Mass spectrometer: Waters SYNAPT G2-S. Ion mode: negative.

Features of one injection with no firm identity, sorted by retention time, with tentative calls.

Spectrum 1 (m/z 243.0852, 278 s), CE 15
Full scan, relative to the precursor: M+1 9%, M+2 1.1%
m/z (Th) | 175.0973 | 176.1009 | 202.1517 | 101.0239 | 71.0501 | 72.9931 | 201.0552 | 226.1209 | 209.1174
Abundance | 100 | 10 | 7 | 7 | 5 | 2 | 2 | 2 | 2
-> Candidate ion formulas, none certain: C11H15O6- (44% of fragment height).

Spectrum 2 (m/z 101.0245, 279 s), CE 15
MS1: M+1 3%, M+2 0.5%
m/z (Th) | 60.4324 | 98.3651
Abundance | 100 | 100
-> Tentative composition C4H5O3-. May be an in-source fragment. Some main peaks are unassigned, so the spectrum may be mixed.

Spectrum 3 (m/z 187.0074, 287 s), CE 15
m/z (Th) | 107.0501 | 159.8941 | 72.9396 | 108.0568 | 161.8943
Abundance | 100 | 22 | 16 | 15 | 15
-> Candidate ion formulas, none certain: C7H7O4S- (38% of fragment height). Losses from the precursor: SO3 to 107.0501.
